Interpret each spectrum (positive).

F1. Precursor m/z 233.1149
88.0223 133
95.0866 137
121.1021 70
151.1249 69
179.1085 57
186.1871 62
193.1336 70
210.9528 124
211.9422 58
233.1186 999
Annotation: No annotation. RT 3.6 min.

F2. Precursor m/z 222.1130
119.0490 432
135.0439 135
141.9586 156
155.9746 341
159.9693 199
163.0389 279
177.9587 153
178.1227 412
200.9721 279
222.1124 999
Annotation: The ion is C12H16NO3+. A better scan would help confirm this. RT 3.7 min.

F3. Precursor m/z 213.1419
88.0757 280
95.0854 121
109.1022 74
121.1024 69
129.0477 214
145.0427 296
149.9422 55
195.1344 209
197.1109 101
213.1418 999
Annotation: Low-mass fragments fit 95.0854 C7H11+. RT 3.7 min.

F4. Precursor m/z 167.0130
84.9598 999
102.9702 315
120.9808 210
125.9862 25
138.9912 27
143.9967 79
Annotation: Likely inorganic or metal-containing ion. RT 3.7 min.

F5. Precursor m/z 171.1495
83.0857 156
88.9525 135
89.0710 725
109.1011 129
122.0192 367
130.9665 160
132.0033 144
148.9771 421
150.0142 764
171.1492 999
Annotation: Best ion formula, uncertain: C9H19N2O+. The call may need more than this one scan. Some main peaks are unassigned, so the spectrum may be mixed. RT 3.7 min.

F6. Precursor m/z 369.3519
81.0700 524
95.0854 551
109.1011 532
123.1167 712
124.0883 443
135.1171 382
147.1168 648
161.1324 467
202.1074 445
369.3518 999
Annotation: Low-mass fragments fit 161.1324 C12H17+, 147.1168 C11H15+, 109.1011 C8H13+, 95.0854 C7H11+, 81.0700 C6H9+. RT 3.7 min.

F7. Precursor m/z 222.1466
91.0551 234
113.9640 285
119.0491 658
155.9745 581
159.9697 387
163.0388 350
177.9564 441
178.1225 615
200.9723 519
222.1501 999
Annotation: Not annotated. RT 3.8 min.

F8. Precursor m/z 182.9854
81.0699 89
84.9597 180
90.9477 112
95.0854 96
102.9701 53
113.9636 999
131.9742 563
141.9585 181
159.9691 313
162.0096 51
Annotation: Likely inorganic or metal-containing ion. RT 3.8 min.

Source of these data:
Listed for the study as a whole: Homo sapiens, Propionibacterium acnes
Mass spectrometer: Q Exactive
Preparation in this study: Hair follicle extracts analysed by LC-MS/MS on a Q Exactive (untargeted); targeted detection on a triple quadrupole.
Dataset: hair follicles propimycin detection
Tags: skin, hair follicles, antibiotics, propimycin, cyclic peptide
